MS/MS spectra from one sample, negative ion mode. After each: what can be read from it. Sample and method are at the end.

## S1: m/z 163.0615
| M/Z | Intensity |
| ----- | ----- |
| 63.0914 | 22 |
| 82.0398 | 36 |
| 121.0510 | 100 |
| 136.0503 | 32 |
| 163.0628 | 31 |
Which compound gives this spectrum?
The ion is C7H7N4O-. A better scan would help confirm this. Retention 27 s. CE 40.

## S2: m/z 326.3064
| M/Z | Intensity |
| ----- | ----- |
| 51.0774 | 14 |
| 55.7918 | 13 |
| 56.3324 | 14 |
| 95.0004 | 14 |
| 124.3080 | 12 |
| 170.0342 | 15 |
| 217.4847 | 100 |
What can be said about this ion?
Best ion formula, uncertain: C20H40NO2-. Much of the strong signal is not assigned to this ion. The spectrum may be mixed. Retention 168 s. CE 40.

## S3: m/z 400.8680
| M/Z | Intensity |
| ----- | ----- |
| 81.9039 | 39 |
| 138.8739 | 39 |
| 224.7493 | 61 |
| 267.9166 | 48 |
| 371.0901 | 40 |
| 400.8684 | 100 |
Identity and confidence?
Likely inorganic or metal-containing ion. Retention 1456 s. CE 40.

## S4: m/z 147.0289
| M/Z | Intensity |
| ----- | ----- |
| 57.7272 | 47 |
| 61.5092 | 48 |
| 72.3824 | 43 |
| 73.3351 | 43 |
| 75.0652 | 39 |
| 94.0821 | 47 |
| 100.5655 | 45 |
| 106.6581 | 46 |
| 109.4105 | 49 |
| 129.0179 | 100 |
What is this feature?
Best ion formula, uncertain: C5H7O5-. A better scan would help confirm this. Much of the strong signal is not assigned to this ion. Retention 726 s. CE 40.

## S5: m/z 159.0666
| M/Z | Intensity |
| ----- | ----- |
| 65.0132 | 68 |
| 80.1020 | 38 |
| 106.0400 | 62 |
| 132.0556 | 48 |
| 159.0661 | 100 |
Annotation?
Best ion formula, uncertain: C7H11O4-. Much of the strong signal is not assigned to this ion. Retention 114 s. CE 40.

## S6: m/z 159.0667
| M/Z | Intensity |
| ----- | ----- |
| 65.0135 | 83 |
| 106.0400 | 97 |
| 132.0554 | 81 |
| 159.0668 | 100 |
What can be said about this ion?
Best ion formula, uncertain: C7H11O4-. Much of the strong signal is not assigned to this ion. Retention 191 s. CE 40.

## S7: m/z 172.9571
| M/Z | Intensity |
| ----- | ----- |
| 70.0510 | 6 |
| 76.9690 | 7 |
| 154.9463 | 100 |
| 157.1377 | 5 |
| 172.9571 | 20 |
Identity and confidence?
Likely inorganic or metal-containing ion. Retention 990 s. CE 40.

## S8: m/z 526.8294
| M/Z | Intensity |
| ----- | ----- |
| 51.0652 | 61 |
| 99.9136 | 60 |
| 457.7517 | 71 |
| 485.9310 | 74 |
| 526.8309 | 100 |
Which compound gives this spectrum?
Likely inorganic or metal-containing ion. The spectrum may be mixed. Retention 1477 s. CE 40.

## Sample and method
Acquired on: Thermo Q Exactive Orbitrap
Preparation in this study: DMEM plus 10% FBS, with or without 0.2 mM hydrogen peroxide for 30 min, frozen, extracted with methanol plus amino acid internal standards, dried, reconstituted. ZIC-pHILIC column, Q Exactive Orbitrap.
Run type: medium control
Material: DMEM with 10% fetal bovine serum
Run details: group: +DON; chromatography: HILIC; SeQuant ZIC-pHILIC 5um polymer, 150x2.1mm
Project: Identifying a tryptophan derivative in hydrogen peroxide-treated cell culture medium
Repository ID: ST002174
